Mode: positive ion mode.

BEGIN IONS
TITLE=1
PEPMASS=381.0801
71.435 1
201.017 3 C9H6NaO4+
219.027 2 C9H8NaO5+
381.080 100 C15H18NaO10+ (precursor)
END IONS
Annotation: Likely formula C15H18O10 ([M+Na]+, ion C15H18NaO10+). Energy setting: 27.5.

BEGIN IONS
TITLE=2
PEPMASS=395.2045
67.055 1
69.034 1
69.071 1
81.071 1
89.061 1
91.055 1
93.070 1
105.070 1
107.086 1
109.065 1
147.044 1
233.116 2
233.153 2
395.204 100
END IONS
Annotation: Mass differences fit C6H10O5 to 233.153. By mass alone: 109.065 C7H9O+, 107.086 C8H11+, 105.070 C8H9+, 93.070 C7H9+, 91.055 C7H7+. Often a marker: 91.055 (benzyl or tropylium); isomers are possible. Energy setting: 27.5.

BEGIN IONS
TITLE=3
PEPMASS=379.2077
56.050 11 C3H6N+
74.061 83 C3H8NO+
75.045 11 C3H7O2+
85.029 14 C4H5O2+
86.097 20 C5H12N+
98.060 10 C5H8NO+
116.071 10 C5H10NO2+
119.050 11 C8H7O+
132.102 22 C6H14NO2+
147.044 25 C9H7O2+
187.144 12 C9H19N2O2+
233.027 29
233.150 100 C10H21N2O4+
275.160 18 C12H23N2O5+
END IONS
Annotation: Best ion formula, uncertain: C16H31N2O8+. Energy setting: 27.5.

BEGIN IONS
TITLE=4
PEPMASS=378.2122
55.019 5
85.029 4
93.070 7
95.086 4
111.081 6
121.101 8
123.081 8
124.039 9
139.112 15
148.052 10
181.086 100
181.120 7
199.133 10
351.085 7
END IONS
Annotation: Ranked ion formulas (unconfirmed): C17H32NO8+, score 0.76. Top candidate: [M+NH4]+ of C17H28O8. Under C17H32NO8+: fragment formulas: 199.133 C11H19O3+, 181.086 C10H13O3+, 139.112 C9H15O+, 123.081 C8H11O+, 121.101 C9H13+, 111.081 C7H11O+, 95.086 C7H11+, 93.070 C7H9+, 85.029 C4H5O2+, 55.019 C3H3O+. Energy setting: 27.5.

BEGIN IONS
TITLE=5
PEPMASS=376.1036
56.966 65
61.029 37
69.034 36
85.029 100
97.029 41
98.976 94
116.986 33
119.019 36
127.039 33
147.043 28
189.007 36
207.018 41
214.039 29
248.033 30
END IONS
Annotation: By mass alone: 127.039 C6H7O3+, 97.029 C5H5O2+. Energy setting: 27.5.

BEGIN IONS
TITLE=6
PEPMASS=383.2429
81.071 14 C6H9+
85.029 21 C4H5O2+
93.070 13 C7H9+
95.086 22 C7H11+
105.070 27 C8H9+
107.086 15 C8H11+
109.102 25 C8H13+
119.086 21 C9H11+
133.101 22 C10H13+
147.117 28 C11H15+
161.132 14 C12H17+
203.180 91 C15H23+
221.081 100
221.190 32 C15H25O+
END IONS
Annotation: Ion formula C21H35O6+; adduct and structure open. Class: Prenol lipids. Energy setting: 27.5.

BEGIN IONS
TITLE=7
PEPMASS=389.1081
69.034 18 C4H5O+
81.034 10 C5H5O+
85.029 43 C4H5O2+
87.045 9 C4H7O2+
97.029 19 C5H5O2+
109.029 8 C6H5O2+
109.065 6 C7H9O+
113.024 100 C5H5O3+
115.039 19 C5H7O3+
127.039 21 C6H7O3+
145.050 27 C6H9O4+
209.154 5
227.128 11 C12H19O4+
259.081 6 C11H15O7+
END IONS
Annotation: Best ion formula, uncertain: C16H21O11+. Energy setting: 27.5.

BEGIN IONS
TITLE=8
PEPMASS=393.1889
69.034 1 C4H5O+
69.071 1 C5H9+
79.055 1 C6H7+
81.071 1 C6H9+
95.086 1 C7H11+
109.102 1 C8H13+
123.081 1 C8H11O+
135.117 1 C10H15+
145.101 1 C11H13+
196.142 1
203.052 3 C6H12NaO6+
213.127 1
237.112 1 C13H17O4+
393.189 100 C19H30NaO7+ (precursor)
END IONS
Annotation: Best ion formula, uncertain: C19H30NaO7+. Energy setting: 27.5.
Candidates for C19H30O7 [M+Na]+, with the chance of each: CC(=O)C=CC1C(C)=CC(OC2OC(CO)C(O)C(O)C2O)CC1(C)C 11%; something else 89%

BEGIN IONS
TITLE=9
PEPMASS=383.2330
81.071 8 C6H9+
93.070 7 C7H9+
95.086 7 C7H11+
118.065 22 C8H8N+
130.065 11 C9H8N+
144.081 16 C10H10N+
146.060 71 C9H8NO+
152.143 65 C10H18N+
188.071 55 C11H10NO2+
196.170 34 C12H22NO+
210.149 8 C12H20NO2+
254.175 9 C14H24NO3+
339.207 26 C21H27N2O2+
383.233 100 C23H31N2O3+ (precursor)
END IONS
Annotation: Likely formula C23H30N2O3 ([M+H]+, ion C23H31N2O3+). Energy setting: 27.5.

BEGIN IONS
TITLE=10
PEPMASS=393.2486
69.071 9 C5H9+
81.071 14 C6H9+
93.071 12 C7H9+
95.086 24 C7H11+
107.086 22 C8H11+
121.102 41 C9H13+
177.164 79 C13H21+
195.175 29 C13H23O+
213.185 13 C13H25O2+
216.088 100
225.064 10
230.104 10
240.088 54
300.109 50
END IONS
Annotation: Likely formula C19H36O8 ([M+H]+, ion C19H37O8+). Energy setting: 27.5.

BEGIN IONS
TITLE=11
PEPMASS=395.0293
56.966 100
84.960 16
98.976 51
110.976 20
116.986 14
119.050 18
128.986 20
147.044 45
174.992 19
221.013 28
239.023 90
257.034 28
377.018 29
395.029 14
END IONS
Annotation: Mass differences fit H2O to 377.018. Energy setting: 27.5.

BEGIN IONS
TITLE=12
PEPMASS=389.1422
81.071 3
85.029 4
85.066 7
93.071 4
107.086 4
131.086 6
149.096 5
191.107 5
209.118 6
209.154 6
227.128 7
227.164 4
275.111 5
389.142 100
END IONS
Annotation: By mass alone: 149.096 C10H13O+, 131.086 C10H11+, 107.086 C8H11+, 93.071 C7H9+. Energy setting: 27.5.

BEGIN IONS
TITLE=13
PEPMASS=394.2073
67.055 25 C5H7+
81.071 94 C6H9+
91.055 25 C7H7+
95.086 36 C7H11+
105.070 40 C8H9+
119.086 33 C9H11+
121.101 27 C9H13+
123.117 22 C9H15+
147.117 78 C11H15+
161.132 31 C12H17+
165.127 45 C11H17O+
179.143 41 C12H19O+
197.154 22 C12H21O2+
341.159 100 C17H25O7+
END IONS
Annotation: Best ion formula, uncertain: C17H32NO9+. Energy setting: 27.5.

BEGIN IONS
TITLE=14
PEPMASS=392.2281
67.055 27 C5H7+
81.071 83 C6H9+
91.055 28 C7H7+
105.071 48 C8H9+
119.086 41 C9H11+
121.102 29 C9H13+
123.117 31 C9H15+
147.117 100 C11H15+
165.128 72 C11H17O+
193.123 42 C12H17O2+
197.154 40 C12H21O2+
225.149 42 C13H21O3+
243.159 52 C13H23O4+
325.165 45 C17H25O6+
END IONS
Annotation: Best ion formula, uncertain: C18H34NO8+. Energy setting: 27.5.

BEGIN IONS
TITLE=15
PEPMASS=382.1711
67.055 3
72.045 7 C3H6NO+
85.029 7 C4H5O2+
85.065 4 C5H9O+
90.056 55 C3H8NO2+
98.024 7 C4H4NO2+
116.035 8 C4H6NO3+
119.049 3
124.076 9 C7H10NO+
147.045 12 C9H7O2+
163.039 7 C9H7O3+
184.097 11 C9H14NO3+
202.108 17 C9H16NO4+
220.118 100 C9H18NO5+
END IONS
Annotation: [M+H]+ of C15H27NO10; a weak lead is CC(C)(COC1OC(CO)C(O)C(O)C1O)C(O)C(=O)NCCC(=O)O or something close to it. Class: Fatty Acyls. Energy setting: 27.5.
Candidates for C15H27NO10 [M+H]+, with the chance of each: CC(C)(COC1OC(CO)C(O)C(O)C1O)C(O)C(=O)NCCC(=O)O 22%; something else 78%

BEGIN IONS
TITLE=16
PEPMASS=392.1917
67.055 21 C5H7+
81.071 70 C6H9+
91.055 20 C7H7+
105.070 36 C8H9+
119.086 32 C9H11+
121.101 23 C9H13+
123.117 37 C9H15+
147.117 100 C11H15+
165.128 74 C11H17O+
183.138 17 C11H19O2+
229.144 87 C12H21O4+
311.149 40 C16H23O6+
339.144 22 C17H23O7+
357.154 22 C17H25O8+
END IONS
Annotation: Best ion formula, uncertain: C17H30NO9+. Energy setting: 27.5.

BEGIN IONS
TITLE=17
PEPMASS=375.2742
67.055 17 C5H7+
69.034 19 C4H5O+
81.071 30 C6H9+
85.029 59 C4H5O2+
93.070 30 C7H9+
95.086 26 C7H11+
107.086 35 C8H11+
109.102 18 C8H13+
121.101 36 C9H13+
125.060 16 C7H9O2+
139.039 97 C7H7O3+
149.133 17 C11H17+
195.138 27 C12H19O2+
213.149 100 C12H21O3+
END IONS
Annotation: Best ion formula, uncertain: C20H39O6+. Energy setting: 27.5.

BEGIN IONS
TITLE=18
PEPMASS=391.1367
57.071 2 C4H9+
69.034 3 C4H5O+
81.070 2 C6H9+
83.050 2 C5H7O+
85.029 5 C4H5O2+
97.029 3 C5H5O2+
107.086 2 C8H11+
109.102 4 C8H13+
149.024 10 C8H5O3+
169.123 2 C10H17O2+
211.170 7
229.180 10
269.100 24 C11H18NaO6+
391.137 100 C18H24NaO8+ (precursor)
END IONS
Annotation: Best ion formula, uncertain: C18H24NaO8+. Energy setting: 27.5.

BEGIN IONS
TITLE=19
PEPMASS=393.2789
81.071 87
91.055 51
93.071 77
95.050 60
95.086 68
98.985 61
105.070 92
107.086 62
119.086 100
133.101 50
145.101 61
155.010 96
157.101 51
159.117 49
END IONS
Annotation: By mass alone: 159.117 C12H15+, 157.101 C12H13+, 145.101 C11H13+, 133.101 C10H13+, 119.086 C9H11+, 107.086 C8H11+, 105.070 C8H9+, 95.086 C7H11+, 95.050 C6H7O+, 93.071 C7H9+, 91.055 C7H7+. Often a marker: 91.055 (benzyl or tropylium); isomers are possible. Energy setting: 27.5.

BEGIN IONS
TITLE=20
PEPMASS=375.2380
69.071 11 C5H9+
81.071 14 C6H9+
83.086 8 C6H11+
85.029 11 C4H5O2+
93.070 13 C7H9+
95.086 26 C7H11+
99.081 11 C6H11O+
107.086 26 C8H11+
109.102 10 C8H13+
121.102 41 C9H13+
135.117 9 C10H15+
177.164 100 C13H21+
195.175 21 C13H23O+
213.185 19 C13H25O2+
END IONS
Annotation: [M+H]+ of C19H34O7; a weak lead is Tsangane L 3-glucoside, CC1=C(CCC(C)O)C(C)(C)CC(OC2OC(CO)C(O)C(O)C2O)C1 or something close to it. Class: Prenol lipids. Energy setting: 27.5.
Candidates for C19H34O7 [M+H]+, with the chance of each: Tsangane L 3-glucoside, CC1=C(CCC(C)O)C(C)(C)CC(OC2OC(CO)C(O)C(O)C2O)C1 32%; CC1=C(CCC(C)OC2OC(CO)C(O)C(O)C2O)C(C)(C)CC(O)C1 12%; something else 56%

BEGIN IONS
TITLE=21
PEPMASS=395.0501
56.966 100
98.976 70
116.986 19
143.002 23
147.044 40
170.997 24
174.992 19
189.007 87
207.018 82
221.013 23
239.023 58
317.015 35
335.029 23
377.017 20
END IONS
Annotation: Mass differences fit C2H4O2 to 335.029. Energy setting: 27.5.

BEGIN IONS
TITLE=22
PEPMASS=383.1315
69.034 5 C4H5O+
81.034 2 C5H5O+
85.029 14 C4H5O2+
87.045 5 C4H7O2+
97.029 4 C5H5O2+
115.039 17 C5H7O3+
127.039 6 C6H7O3+
133.050 5 C5H9O4+
145.050 6 C6H9O4+
147.044 3 C9H7O2+
203.082 2
222.135 6
238.054 4
383.132 100 C16H24NaO9+ (precursor)
END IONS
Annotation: Best ion formula, uncertain: C16H24NaO9+. Energy setting: 27.5.

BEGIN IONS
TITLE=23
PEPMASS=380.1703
57.071 25 C4H9+
85.029 8 C4H5O2+
115.039 8 C5H7O3+
128.071 12 C6H10NO2+
187.075 8 C12H11O2+
231.102 8 C14H15O3+
247.097 13 C14H15O4+
250.108 13 C13H16NO4+
253.123 7 C17H17O2+
296.113 33 C14H18NO6+
299.127 10
316.154 11 C18H22NO4+
362.160 63 C19H24NO6+
380.171 100 C19H26NO7+ (precursor)
END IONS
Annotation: Likely formula C19H25NO7 ([M+H]+, ion C19H26NO7+). Energy setting: 27.5.

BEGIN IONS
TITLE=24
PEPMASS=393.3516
55.055 35 C4H7+
57.071 20 C4H9+
69.071 31 C5H9+
81.071 37 C6H9+
83.086 100 C6H11+
95.086 10 C7H11+
97.102 15 C7H13+
105.070 9 C8H9+
107.086 10 C8H11+
133.101 7 C10H13+
145.101 10 C11H13+
157.101 12 C12H13+
295.242 7 C22H31+
393.352 36 C29H45+ (precursor)
END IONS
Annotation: Best ion formula, uncertain: C29H45+. Energy setting: 27.5.
Candidates, with the chance of each: 7alpha-Hydroxystigmasterol, CCC(C=CC(C)C1CCC2C3C(O)C=C4CC(O)CCC4(C)C3CCC12C)C(C)C as [M+H-2H2O]+ 8%; CCC(C=CC(C)C1CCC2C3C=CC4=CC=CCC4(C)C3CCC12C)C(C)C as [M+H]+ 5%; CCC(C=CC(C)C1CCC2C3CC=C4CC(O)CC(O)C4(C)C3CCC12C)C(C)C as [M+H-2H2O]+ 5%; something else 82%

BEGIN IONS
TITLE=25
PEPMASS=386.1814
61.029 10 C2H5O2+
69.034 17 C4H5O+
79.055 26 C6H7+
81.034 7 C5H5O+
85.029 85 C4H5O2+
85.066 33 C5H9O+
97.029 20 C5H5O2+
105.034 30 C7H5O+
109.029 6 C6H5O2+
123.044 100 C7H7O2+
127.039 21 C6H7O3+
145.050 43 C6H9O4+
163.060 13 C6H11O5+
189.092 6 C12H13O2+
END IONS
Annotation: [M+NH4]+ of C18H24O8; a weak lead is CC(=CCOC(=O)c1ccccc1)COC1OC(CO)C(O)C(O)C1O or something close to it. Class: Fatty Acyls. Energy setting: 27.5.

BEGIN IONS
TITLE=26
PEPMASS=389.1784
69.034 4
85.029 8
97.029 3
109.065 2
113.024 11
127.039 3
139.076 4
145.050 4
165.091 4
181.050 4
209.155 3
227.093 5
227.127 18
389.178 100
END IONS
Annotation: By mass alone: 165.091 C10H13O2+, 145.050 C6H9O4+, 139.076 C8H11O2+, 127.039 C6H7O3+, 113.024 C5H5O3+, 109.065 C7H9O+, 97.029 C5H5O2+, 85.029 C4H5O2+. Energy setting: 27.5.

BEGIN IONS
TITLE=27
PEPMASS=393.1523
95.086 5 C7H11+
177.164 9
204.088 7 C9H10N5O+
216.088 100 C10H10N5O+
218.104 5 C10H12N5O+
225.065 9
230.104 9 C11H12N5O+
240.088 54 C12H10N5O+
246.099 8 C11H12N5O2+
268.083 5 C13H10N5O2+
300.110 52 C14H14N5O3+
361.126 5 C15H17N6O5+
375.142 7 C16H19N6O5+
393.152 38 C16H21N6O6+ (precursor)
END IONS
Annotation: Tentatively COC(=O)NC(C(=O)OC)C(O)Cc1c(C)nc2n(C)c3nc[nH]c3c(=O)n12 (C16H20N6O6, [M+H]+). Class: Carboxylic acids and derivatives. Energy setting: 27.5.
Candidates for C16H20N6O6 [M+H]+, with the chance of each: COC(=O)NC(C(=O)OC)C(O)Cc1c(C)nc2n(C)c3nc[nH]c3c(=O)n12 65%; COC(=O)NC(CC(O)c1c(C)nc2n(C)c3nc[nH]c3c(=O)n12)C(=O)OC (in silico) 3%; something else 32%

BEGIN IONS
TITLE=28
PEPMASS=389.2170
69.034 26 C4H5O+
85.029 68 C4H5O2+
95.050 31 C6H7O+
97.029 28 C5H5O2+
107.086 27 C8H11+
109.065 44 C7H9O+
113.024 77 C5H5O3+
133.101 48 C10H13+
145.050 28 C6H9O4+
147.117 27 C11H15+
173.132 26 C13H17+
191.143 37 C13H19O+
209.154 100 C13H21O2+
227.164 61 C13H23O3+
END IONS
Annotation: Likely formula C19H32O8 ([M+H]+, ion C19H33O8+). Energy setting: 27.5.

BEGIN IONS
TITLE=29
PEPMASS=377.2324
67.055 11 C5H7+
79.055 26 C6H7+
81.071 100 C6H9+
93.070 13 C7H9+
95.050 18 C6H7O+
95.086 19 C7H11+
97.065 21 C6H9O+
105.071 13 C8H9+
119.086 20 C9H11+
131.086 11 C10H11+
137.096 18 C9H13O+
147.080 10 C10H11O+
161.096 10 C11H13O+
299.201 98 C20H27O2+
END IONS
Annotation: Likely formula C22H32O5 ([M+H]+, ion C22H33O5+). Energy setting: 27.5.

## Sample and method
Study organism: Biancaea decapetala
Mass spectrometer: Q Exactive
Data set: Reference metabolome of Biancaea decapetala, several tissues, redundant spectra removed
